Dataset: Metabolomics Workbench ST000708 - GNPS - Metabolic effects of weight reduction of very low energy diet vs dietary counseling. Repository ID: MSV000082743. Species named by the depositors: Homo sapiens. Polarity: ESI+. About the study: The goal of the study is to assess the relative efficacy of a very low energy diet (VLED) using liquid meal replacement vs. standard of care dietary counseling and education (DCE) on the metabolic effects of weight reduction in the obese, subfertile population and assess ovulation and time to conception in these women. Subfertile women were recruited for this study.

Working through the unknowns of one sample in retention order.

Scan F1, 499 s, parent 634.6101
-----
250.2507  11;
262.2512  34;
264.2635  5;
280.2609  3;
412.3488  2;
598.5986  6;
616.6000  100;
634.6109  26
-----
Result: Mass differences fit H2O to 616.6000. Tentative formulas, best first: C41H80NO3+, score 0.97. Top candidate: [M+H]+ of C41H79NO3. Assuming C41H80NO3+: fragment formulas: 616.6000 C41H78NO2+, 262.2512 C18H32N+. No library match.

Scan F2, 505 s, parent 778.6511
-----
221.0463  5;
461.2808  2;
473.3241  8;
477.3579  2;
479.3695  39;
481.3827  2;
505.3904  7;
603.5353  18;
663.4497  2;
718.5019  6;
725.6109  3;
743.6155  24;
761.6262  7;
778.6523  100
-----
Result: Tentative composition C47H88NO7+.
Peaks:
- 778.6523 = C47H88NO7+ (precursor)
- 761.6262 = C47H85O7+ (NH3 lost)
- 743.6155 = C47H83O6+ (H2O + NH3 lost)
- 603.5353 = C39H71O4+ (C8H17NO3 lost)
- 479.3695 = C29H51O5+
- 477.3579 = C29H49O5+

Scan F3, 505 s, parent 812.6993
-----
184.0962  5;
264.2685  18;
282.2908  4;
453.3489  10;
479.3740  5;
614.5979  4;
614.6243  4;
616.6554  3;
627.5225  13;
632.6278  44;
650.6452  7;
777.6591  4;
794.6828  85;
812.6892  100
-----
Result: C48H94NO8+; most likely C48H93NO8 as [M+H]+. No structure assigned. This scan alone may not settle the call. (p = 0.78).
Peaks:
- 812.6892 = C48H94NO8+ (precursor)
- 794.6828 = C48H92NO7+ (H2O lost)
- 777.6591 = C48H89O7+ (H2O + NH3 lost)
- 650.6452 = C42H84NO3+ (C6H10O5 lost)
- 614.6243 = C42H80NO+ (C6H14O7 lost)
- 264.2685 = C18H34N+
- 184.0962 = C9H14NO3+

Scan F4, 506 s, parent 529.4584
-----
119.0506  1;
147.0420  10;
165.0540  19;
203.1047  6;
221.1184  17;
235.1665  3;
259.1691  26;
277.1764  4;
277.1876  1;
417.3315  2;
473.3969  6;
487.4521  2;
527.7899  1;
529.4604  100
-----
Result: Tentatively CCCCCCCCCCCCCCCCCCOC(=O)C=Cc1cc(C(C)(C)C)c(O)c(C(C)(C)C)c1 or a related isomer (C35H60O3, [M+H]+). This scan alone may not settle the call. (p = 0.53).
Ranked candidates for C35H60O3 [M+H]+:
- CCCCCCCCCCCCCCCCCCOC(=O)C=Cc1cc(C(C)(C)C)c(O)c(C(C)(C)C)c1: 53%
- none of these: 47%
Peaks:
- 529.4604 = C35H61O3+ (precursor)
- 473.3969 = C31H53O3+ (C4H8 lost)
- 259.1691 = C17H23O2+
- 165.0540 = C9H9O3+

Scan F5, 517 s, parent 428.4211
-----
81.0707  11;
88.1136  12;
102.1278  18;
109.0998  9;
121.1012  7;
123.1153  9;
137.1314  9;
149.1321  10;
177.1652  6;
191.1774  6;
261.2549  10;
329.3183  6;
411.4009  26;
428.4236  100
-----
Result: Tentative composition C30H54N+. This scan alone may not settle the call.

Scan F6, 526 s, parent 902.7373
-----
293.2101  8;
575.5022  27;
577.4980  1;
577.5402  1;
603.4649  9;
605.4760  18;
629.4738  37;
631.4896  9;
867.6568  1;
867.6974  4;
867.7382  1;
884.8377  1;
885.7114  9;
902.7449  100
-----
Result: Tentative composition C55H100NO8+.
Peaks:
- 902.7449 = C55H100NO8+ (precursor)
- 885.7114 = C55H97O8+ (NH3 lost)
- 631.4896 = C39H67O6+
- 629.4738 = C39H65O6+
- 605.4760 = C37H65O6+
- 575.5022 = C37H67O4+
- 293.2101 = C18H29O3+

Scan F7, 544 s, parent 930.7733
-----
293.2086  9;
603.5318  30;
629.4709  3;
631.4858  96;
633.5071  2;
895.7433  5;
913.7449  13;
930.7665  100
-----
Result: Mass differences fit NH3 to 913.7449. Formula: undetermined. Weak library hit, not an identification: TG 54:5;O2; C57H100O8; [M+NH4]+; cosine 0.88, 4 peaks.

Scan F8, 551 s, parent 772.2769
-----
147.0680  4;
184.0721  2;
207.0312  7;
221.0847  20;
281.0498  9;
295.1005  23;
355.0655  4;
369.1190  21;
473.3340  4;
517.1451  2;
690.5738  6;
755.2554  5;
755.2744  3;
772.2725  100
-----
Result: Reads as siloxane background ion. (p = 0.95)
